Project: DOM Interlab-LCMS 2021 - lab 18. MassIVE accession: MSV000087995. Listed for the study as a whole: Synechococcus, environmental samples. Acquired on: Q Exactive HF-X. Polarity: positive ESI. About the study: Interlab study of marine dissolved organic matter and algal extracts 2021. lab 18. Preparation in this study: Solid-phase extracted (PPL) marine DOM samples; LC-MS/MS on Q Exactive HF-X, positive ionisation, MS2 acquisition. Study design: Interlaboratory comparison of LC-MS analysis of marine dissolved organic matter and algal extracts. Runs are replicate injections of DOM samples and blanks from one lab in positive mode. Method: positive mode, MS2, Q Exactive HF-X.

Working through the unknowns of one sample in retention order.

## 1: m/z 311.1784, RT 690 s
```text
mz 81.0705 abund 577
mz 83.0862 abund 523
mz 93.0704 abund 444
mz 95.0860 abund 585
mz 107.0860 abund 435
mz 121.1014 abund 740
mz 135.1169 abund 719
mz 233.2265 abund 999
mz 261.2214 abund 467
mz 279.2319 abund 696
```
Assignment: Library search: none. No formula scored well. Fragments with one fitting formula: 135.1169 C10H15+, 121.1014 C9H13+, 107.0860 C8H11+, 95.0860 C7H11+, 93.0704 C7H9+, 83.0862 C6H11+, 81.0705 C6H9+.

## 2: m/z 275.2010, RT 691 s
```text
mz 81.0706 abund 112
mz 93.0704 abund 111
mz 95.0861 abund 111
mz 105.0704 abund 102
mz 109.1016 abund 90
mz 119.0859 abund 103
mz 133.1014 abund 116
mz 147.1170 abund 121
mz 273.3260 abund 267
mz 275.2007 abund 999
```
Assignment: The ion is C18H27O2+. Estimated probability 1.00.
Peak assignments: 81.0706: C6H9+; 93.0704: C7H9+; 95.0861: C7H11+; 105.0704: C8H9+; 109.1016: C8H13+; 119.0859: C9H11+; 133.1014: C10H13+; 147.1170: C11H15+; 275.2007: C18H27O2+ (precursor)

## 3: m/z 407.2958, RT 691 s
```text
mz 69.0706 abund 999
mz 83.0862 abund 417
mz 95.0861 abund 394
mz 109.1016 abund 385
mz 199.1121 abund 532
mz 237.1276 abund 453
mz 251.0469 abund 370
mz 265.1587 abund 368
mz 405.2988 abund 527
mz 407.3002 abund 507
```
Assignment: Likely formula C28H38O2 ([M+H]+, ion C28H39O2+). Estimated probability 0.84.
Peak assignments: 69.0706: C5H9+; 83.0862: C6H11+; 95.0861: C7H11+; 109.1016: C8H13+; 199.1121: C14H15O+; 237.1276: C17H17O+; 265.1587: C19H21O+; 407.3002: C28H39O2+ (precursor)

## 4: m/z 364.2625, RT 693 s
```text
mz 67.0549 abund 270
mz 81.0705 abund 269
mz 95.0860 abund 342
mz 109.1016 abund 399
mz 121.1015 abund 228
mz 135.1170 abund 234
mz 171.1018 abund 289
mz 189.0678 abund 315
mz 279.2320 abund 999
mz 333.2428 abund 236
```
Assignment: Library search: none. Formula candidates: C18H39NO4P+ 0.14. Fragments with one fitting formula: 135.1170 C10H15+, 121.1015 C9H13+, 109.1016 C8H13+, 95.0860 C7H11+, 81.0705 C6H9+, 67.0549 C5H7+.

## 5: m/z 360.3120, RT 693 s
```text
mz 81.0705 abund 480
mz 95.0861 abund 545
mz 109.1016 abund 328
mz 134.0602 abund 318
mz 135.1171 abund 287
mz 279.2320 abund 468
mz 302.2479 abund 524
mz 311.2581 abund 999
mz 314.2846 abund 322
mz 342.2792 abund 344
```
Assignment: Best ion formula, uncertain: C20H42NO4+. Estimated probability 0.56.
Peak assignments: 81.0705: C6H9+; 95.0861: C7H11+; 109.1016: C8H13+; 135.1171: C10H15+; 279.2320: C18H31O2+; 311.2581: C19H35O3+

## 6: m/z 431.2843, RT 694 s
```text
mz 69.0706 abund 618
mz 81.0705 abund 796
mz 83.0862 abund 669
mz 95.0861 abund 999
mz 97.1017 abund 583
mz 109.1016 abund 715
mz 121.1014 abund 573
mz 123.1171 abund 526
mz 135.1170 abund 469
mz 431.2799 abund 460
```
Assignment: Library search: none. Formula candidates: C23H43O5S+ 0.51. The first would be C23H42O5S as [M+H]+. If C23H43O5S+: peaks explained: 135.1170 C10H15+, 123.1171 C9H15+, 121.1014 C9H13+, 109.1016 C8H13+, 97.1017 C7H13+, 95.0861 C7H11+, 83.0862 C6H11+, 81.0705 C6H9+, 69.0706 C5H9+.

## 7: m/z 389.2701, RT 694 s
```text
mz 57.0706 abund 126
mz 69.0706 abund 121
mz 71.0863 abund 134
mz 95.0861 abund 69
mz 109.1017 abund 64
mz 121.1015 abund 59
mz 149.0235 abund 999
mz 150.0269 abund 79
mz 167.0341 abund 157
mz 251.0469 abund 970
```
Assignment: Best ion formula, uncertain: C24H37O4+. Estimated probability 0.81.
Peak assignments: 57.0706: C4H9+; 69.0706: C5H9+; 71.0863: C5H11+; 95.0861: C7H11+; 109.1017: C8H13+; 121.1015: C9H13+; 149.0235: C8H5O3+; 167.0341: C8H7O4+
Structure candidates for C24H36O4 [M+H]+, most likely first: 0.05 2-O-(2-cyclohexylethyl) 1-O-octyl benzene-1,2-dicarboxylate, CCCCCCCCOC(=O)c1ccccc1C(=O)OCCC1CCCCC1; 0.04 CCCCC(CC)COC(=O)c1ccccc1C(=O)OCCC1CCCCC1; 0.04 2-[(E)-hexadec-7-enoxy]carbonylbenzoic acid, CCCCCCCCC=CCCCCCCOC(=O)c1ccccc1C(=O)O; 0.87 other

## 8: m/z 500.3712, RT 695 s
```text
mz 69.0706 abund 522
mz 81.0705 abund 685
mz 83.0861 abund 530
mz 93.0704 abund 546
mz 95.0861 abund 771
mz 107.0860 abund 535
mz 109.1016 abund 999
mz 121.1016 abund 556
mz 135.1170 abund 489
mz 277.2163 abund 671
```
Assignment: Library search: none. Formula candidates: C26H50N3O6+ 0.27. Fragments with one fitting formula: 135.1170 C10H15+, 121.1016 C9H13+, 109.1016 C8H13+, 107.0860 C8H11+, 95.0861 C7H11+, 93.0704 C7H9+, 83.0861 C6H11+, 81.0705 C6H9+, 69.0706 C5H9+.

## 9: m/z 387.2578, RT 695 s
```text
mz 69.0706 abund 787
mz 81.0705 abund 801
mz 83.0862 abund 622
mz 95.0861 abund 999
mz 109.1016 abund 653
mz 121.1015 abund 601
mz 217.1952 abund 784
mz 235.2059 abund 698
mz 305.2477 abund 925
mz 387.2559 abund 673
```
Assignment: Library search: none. Formula candidates: C21H39O4S+ 0.42. Fragments with one fitting formula: 121.1015 C9H13+, 109.1016 C8H13+, 95.0861 C7H11+, 83.0862 C6H11+, 81.0705 C6H9+, 69.0706 C5H9+.

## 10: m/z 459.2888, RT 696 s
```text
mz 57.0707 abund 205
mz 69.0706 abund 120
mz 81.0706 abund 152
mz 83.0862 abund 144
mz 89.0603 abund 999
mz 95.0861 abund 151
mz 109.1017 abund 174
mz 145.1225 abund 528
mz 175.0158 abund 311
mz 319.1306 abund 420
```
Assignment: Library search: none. Formula candidates: C24H44O6P+ 0.65. The first would be C24H43O6P as [M+H]+. If C24H44O6P+: assigned ions: 319.1306 C14H24O6P+, 175.0158 C6H8O4P+, 145.1225 C8H17O2+, 109.1017 C8H13+, 95.0861 C7H11+, 83.0862 C6H11+, 81.0706 C6H9+, 69.0706 C5H9+, 57.0707 C4H9+.

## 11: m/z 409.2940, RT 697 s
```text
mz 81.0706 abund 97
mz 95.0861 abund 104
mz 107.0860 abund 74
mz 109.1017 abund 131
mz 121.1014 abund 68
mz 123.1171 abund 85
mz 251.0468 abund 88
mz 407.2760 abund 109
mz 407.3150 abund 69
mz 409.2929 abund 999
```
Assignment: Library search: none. No formula scored well. Fragments with one fitting formula: 123.1171 C9H15+, 121.1014 C9H13+, 109.1017 C8H13+, 107.0860 C8H11+, 95.0861 C7H11+, 81.0706 C6H9+.

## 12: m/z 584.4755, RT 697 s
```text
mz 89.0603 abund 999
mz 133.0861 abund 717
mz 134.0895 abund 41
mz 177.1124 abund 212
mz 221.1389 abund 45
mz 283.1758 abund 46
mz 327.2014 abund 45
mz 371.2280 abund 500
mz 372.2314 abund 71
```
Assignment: Tentatively CCCCCCCCCCCCCCOCCOCCOCCOCCOCCOCCOCCOCCO or a related isomer (C30H62O9, [M+NH4]+). Estimated probability 0.58.
Peak assignments: 89.0603: C4H9O2+; 133.0861: C6H13O3+; 177.1124: C8H17O4+; 221.1389: C10H21O5+; 283.1758: C12H27O7+; 327.2014: C14H31O8+; 371.2280: C16H35O9+
Structure candidates for C30H62O9 [M+NH4]+, most likely first: 0.58 CCCCCCCCCCCCCCOCCOCCOCCOCCOCCOCCOCCOCCO; 0.42 other

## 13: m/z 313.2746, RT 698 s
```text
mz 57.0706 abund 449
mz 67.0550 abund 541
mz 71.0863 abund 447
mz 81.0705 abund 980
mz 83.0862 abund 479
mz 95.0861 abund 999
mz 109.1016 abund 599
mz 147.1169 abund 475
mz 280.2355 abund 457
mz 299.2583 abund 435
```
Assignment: A weak lead: FA 18:1;O methyl ester, C19H36O3, [M+H]+. Estimated probability 0.80.
Peak assignments: 57.0706: C4H9+; 67.0550: C5H7+; 71.0863: C5H11+; 81.0705: C6H9+; 83.0862: C6H11+; 95.0861: C7H11+; 109.1016: C8H13+; 147.1169: C11H15+; 299.2583: C18H35O3+

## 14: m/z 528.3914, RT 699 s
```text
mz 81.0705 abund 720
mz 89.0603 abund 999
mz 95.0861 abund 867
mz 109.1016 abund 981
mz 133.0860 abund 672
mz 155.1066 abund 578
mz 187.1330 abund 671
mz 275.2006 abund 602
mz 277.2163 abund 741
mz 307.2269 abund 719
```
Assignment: Best ion formula, uncertain: C29H54NO7+. Estimated probability 0.82.
Peak assignments: 81.0705: C6H9+; 95.0861: C7H11+; 109.1016: C8H13+; 155.1066: C9H15O2+; 187.1330: C10H19O3+; 275.2006: C18H27O2+; 277.2163: C18H29O2+; 307.2269: C19H31O3+

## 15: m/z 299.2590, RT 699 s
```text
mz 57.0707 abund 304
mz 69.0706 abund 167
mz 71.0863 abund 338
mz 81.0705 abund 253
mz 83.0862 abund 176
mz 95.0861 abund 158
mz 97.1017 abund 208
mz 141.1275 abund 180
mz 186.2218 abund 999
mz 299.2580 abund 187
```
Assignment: Likely formula C18H34O3 ([M+H]+, ion C18H35O3+). Estimated probability 0.77.
Peak assignments: 57.0707: C4H9+; 69.0706: C5H9+; 71.0863: C5H11+; 81.0705: C6H9+; 83.0862: C6H11+; 95.0861: C7H11+; 97.1017: C7H13+; 141.1275: C9H17O+; 299.2580: C18H35O3+ (precursor)

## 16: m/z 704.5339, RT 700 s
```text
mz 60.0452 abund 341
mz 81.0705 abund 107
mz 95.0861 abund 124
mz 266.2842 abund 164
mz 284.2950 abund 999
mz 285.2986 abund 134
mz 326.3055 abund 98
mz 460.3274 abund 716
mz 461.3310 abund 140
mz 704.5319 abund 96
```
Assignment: Tentatively Alpha-Galactouronosylceramide II, CCCCCCCCCCCCCCCC(O)C(COC1OC(C(=O)O)C(O)C(O)C1O)NC(=O)C(O)CCCCCCCCCCCC or a related isomer (C38H73NO10, [M+H]+). Estimated probability 0.55.
Peak assignments: 60.0452: C2H6NO+; 81.0705: C6H9+; 95.0861: C7H11+; 266.2842: C18H36N+; 284.2950: C18H38NO+; 326.3055: C20H40NO2+; 460.3274: C24H46NO7+; 704.5319: C38H74NO10+ (precursor)
Structure candidates for C38H73NO10 [M+H]+, most likely first: 0.55 Alpha-Galactouronosylceramide II, CCCCCCCCCCCCCCCC(O)C(COC1OC(C(=O)O)C(O)C(O)C1O)NC(=O)C(O)CCCCCCCCCCCC; 0.45 other

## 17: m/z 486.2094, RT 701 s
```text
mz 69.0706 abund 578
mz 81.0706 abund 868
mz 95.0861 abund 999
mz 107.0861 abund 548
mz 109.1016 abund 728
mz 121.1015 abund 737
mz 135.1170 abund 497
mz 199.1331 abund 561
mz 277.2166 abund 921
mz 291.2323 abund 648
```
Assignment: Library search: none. Formula candidates: C19H37NO11P+ 0.09. Fragments with one fitting formula: 135.1170 C10H15+, 121.1015 C9H13+, 109.1016 C8H13+, 107.0861 C8H11+, 95.0861 C7H11+, 81.0706 C6H9+, 69.0706 C5H9+.

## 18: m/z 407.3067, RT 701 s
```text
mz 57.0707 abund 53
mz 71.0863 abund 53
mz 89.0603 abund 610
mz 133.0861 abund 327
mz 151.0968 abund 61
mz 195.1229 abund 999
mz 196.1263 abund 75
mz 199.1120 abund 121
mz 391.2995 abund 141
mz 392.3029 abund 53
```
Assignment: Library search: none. No formula scored well. Fragments with one fitting formula: 89.0603 C4H9O2+, 71.0863 C5H11+, 57.0707 C4H9+.

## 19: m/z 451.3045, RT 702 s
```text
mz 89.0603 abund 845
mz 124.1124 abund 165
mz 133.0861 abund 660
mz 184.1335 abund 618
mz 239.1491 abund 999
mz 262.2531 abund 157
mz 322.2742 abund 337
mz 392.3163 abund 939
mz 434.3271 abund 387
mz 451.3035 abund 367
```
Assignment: The ion is C24H44NaO6+. This ion alone may not settle the call.

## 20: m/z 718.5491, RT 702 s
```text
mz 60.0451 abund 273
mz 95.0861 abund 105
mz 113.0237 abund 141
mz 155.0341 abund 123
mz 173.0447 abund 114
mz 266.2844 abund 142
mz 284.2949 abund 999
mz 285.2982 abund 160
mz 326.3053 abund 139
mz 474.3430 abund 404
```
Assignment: Best ion formula, uncertain: C39H76NO10+. Estimated probability 0.53.
Peak assignments: 60.0451: C2H6NO+; 95.0861: C7H11+; 113.0237: C5H5O3+; 155.0341: C7H7O4+; 173.0447: C7H9O5+; 266.2844: C18H36N+; 284.2949: C18H38NO+; 326.3053: C20H40NO2+; 474.3430: C25H48NO7+

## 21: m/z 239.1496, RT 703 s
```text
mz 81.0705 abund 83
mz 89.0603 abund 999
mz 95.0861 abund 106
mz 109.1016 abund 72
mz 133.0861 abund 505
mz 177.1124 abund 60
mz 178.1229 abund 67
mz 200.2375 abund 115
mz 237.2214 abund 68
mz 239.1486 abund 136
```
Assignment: Tentatively pentaethylene glycol, OCCOCCOCCOCCOCCO or a related isomer (C10H22O6, [M+H]+). Estimated probability 0.57.
Peak assignments: 81.0705: C6H9+; 89.0603: C4H9O2+; 95.0861: C7H11+; 109.1016: C8H13+; 133.0861: C6H13O3+; 177.1124: C8H17O4+; 239.1486: C10H23O6+ (precursor)
Structure candidates for C10H22O6 [M+H]+, most likely first: 0.49 pentaethylene glycol, OCCOCCOCCOCCOCCO; 0.51 other

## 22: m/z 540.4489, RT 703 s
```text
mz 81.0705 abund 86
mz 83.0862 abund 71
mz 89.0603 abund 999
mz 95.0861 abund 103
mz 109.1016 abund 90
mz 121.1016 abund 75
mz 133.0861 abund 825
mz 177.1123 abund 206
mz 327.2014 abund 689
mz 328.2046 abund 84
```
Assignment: Tentatively CCCCCCCCCCCCCCOCCOCCOCCOCCOCCOCCOCCO or a related isomer (C28H58O8, [M+NH4]+). Likely class: Organooxygen compounds. Estimated probability 0.57.
Peak assignments: 81.0705: C6H9+; 83.0862: C6H11+; 95.0861: C7H11+; 109.1016: C8H13+; 121.1016: C9H13+; 327.2014: C14H31O8+
Structure candidates for C28H58O8 [M+NH4]+, most likely first: 0.57 CCCCCCCCCCCCCCOCCOCCOCCOCCOCCOCCOCCO; 0.43 other

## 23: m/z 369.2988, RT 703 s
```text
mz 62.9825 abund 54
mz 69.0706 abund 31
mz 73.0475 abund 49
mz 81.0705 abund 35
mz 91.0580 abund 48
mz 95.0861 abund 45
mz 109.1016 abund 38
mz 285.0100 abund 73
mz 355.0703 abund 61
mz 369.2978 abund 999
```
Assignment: Likely formula C20H42O4 ([M+Na]+, ion C20H42NaO4+). This ion alone may not settle the call. Estimated probability 0.77.
Peak assignments: 69.0706: C5H9+; 81.0705: C6H9+; 95.0861: C7H11+; 109.1016: C8H13+; 369.2978: C20H42NaO4+ (precursor)

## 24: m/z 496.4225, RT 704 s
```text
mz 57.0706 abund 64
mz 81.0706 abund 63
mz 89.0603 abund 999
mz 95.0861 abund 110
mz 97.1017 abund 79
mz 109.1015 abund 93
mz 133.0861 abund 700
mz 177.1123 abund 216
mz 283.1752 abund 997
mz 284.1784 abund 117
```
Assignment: Best ion formula, uncertain: C26H58NO7+. Estimated probability 0.67.
Peak assignments: 57.0706: C4H9+; 81.0706: C6H9+; 95.0861: C7H11+; 97.1017: C7H13+; 109.1015: C8H13+; 283.1752: C12H27O7+
Structure candidates for C26H54O7 [M+NH4]+, most likely first: 0.41 3,6,9,12,15,18-Hexaoxadotriacontan-1-ol, CCCCCCCCCCCCCCOCCOCCOCCOCCOCCOCCO; 0.59 other

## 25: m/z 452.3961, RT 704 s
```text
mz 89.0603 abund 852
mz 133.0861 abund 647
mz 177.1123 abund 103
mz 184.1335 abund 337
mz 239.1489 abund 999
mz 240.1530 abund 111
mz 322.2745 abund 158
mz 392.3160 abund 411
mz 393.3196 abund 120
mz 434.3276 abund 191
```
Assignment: Best ion formula, uncertain: C24H54NO6+. Likely class: Organooxygen compounds. A better scan would help confirm this. Estimated probability 0.87.
Peak assignments: 184.1335: C10H18NO2+; 239.1489: C10H23O6+

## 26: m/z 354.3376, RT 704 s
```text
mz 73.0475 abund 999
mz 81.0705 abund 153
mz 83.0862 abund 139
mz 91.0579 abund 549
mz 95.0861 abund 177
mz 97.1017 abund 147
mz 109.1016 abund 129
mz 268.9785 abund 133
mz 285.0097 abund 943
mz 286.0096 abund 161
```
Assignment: Best ion formula, uncertain: C22H44NO2+. Much of the strong signal is not assigned to this ion.

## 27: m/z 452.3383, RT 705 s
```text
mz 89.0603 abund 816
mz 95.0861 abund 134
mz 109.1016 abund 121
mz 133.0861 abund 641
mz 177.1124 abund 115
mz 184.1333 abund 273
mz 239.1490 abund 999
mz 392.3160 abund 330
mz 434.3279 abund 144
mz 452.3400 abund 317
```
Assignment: Best ion formula, uncertain: C24H47NNaO5+. This ion alone may not settle the call. Estimated probability 0.86.
Peak assignments: 95.0861: C7H11+; 109.1016: C8H13+; 184.1333: C10H18NO2+; 452.3400: C24H47NNaO5+ (precursor)

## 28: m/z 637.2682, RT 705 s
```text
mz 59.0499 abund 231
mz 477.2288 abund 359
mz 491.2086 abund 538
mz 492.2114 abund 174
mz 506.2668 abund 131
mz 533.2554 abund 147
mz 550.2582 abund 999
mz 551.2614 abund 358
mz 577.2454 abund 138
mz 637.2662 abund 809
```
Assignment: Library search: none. No formula scored well. Mass differences fit C2H4O2 to 577.2454, C6H10O4 to 491.2086. Fragments with one fitting formula: 59.0499 C3H7O+.

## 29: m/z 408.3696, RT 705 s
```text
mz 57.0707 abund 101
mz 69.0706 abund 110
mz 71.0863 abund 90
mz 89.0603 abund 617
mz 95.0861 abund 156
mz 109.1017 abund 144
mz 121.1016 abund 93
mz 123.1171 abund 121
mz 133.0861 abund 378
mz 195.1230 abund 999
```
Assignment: Best ion formula, uncertain: C22H50NO5+. This ion alone may not settle the call. Estimated probability 0.83.
Peak assignments: 57.0707: C4H9+; 69.0706: C5H9+; 71.0863: C5H11+; 95.0861: C7H11+; 109.1017: C8H13+; 121.1016: C9H13+; 123.1171: C9H15+; 195.1230: C8H19O5+

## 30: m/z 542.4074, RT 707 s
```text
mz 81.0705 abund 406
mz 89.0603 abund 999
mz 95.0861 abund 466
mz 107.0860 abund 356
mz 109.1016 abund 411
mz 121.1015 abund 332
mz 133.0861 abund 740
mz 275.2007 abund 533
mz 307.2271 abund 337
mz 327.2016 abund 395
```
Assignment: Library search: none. Formula candidates: C30H56NO7+ 0.84. If C30H56NO7+: fragments: 307.2271 C19H31O3+, 275.2007 C18H27O2+, 121.1015 C9H13+, 109.1016 C8H13+, 107.0860 C8H11+, 95.0861 C7H11+, 81.0705 C6H9+.

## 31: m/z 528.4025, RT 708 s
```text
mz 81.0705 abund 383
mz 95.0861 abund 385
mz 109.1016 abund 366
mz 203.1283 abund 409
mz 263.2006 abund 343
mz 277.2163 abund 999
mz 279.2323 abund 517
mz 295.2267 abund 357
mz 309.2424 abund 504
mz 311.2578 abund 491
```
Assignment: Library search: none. Formula candidates: C28H54N3O6+ 0.27. Fragments with one fitting formula: 109.1016 C8H13+, 95.0861 C7H11+, 81.0705 C6H9+.

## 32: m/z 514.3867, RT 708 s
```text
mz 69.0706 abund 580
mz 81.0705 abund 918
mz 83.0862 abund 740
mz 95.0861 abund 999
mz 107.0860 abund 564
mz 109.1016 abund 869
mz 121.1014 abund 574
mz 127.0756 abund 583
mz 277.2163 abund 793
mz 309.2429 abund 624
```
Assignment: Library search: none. Formula candidates: C27H52N3O6+ 0.26. Fragments with one fitting formula: 121.1014 C9H13+, 109.1016 C8H13+, 107.0860 C8H11+, 95.0861 C7H11+, 83.0862 C6H11+, 81.0705 C6H9+, 69.0706 C5H9+.

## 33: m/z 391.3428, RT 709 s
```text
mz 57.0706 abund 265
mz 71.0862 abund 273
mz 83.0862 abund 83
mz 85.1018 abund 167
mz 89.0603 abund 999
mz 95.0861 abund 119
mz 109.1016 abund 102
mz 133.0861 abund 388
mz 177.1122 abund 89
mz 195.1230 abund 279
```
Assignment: Tentatively 2-[2-[2-(2-tetradecoxyethoxy)ethoxy]ethoxy]ethanol, CCCCCCCCCCCCCCOCCOCCOCCOCCO or a related isomer (C22H46O5, [M+H]+). Likely class: Organooxygen compounds. Estimated probability 0.62.
Peak assignments: 57.0706: C4H9+; 71.0862: C5H11+; 83.0862: C6H11+; 85.1018: C6H13+; 95.0861: C7H11+; 109.1016: C8H13+; 195.1230: C8H19O5+
Structure candidates for C22H46O5 [M+H]+, most likely first: 0.62 2-[2-[2-(2-tetradecoxyethoxy)ethoxy]ethoxy]ethanol, CCCCCCCCCCCCCCOCCOCCOCCOCCO; 0.38 other

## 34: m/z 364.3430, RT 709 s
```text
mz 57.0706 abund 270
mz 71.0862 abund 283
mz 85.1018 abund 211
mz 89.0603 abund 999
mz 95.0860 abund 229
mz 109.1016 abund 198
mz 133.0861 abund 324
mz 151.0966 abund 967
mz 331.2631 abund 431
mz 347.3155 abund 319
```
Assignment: Best ion formula, uncertain: C20H46NO4+. Estimated probability 0.72.
Peak assignments: 57.0706: C4H9+; 71.0862: C5H11+; 85.1018: C6H13+; 95.0860: C7H11+; 109.1016: C8H13+; 151.0966: C6H15O4+; 347.3155: C20H43O4+
Structure candidates for C20H42O4 [M+NH4]+, most likely first: 0.44 2-[2-(2-tetradecoxyethoxy)ethoxy]ethanol, CCCCCCCCCCCCCCOCCOCCOCCO; 0.06 2-[2-(2-tetradecan-2-yloxyethoxy)ethoxy]ethanol, CCCCCCCCCCCCC(C)OCCOCCOCCO; 0.50 other
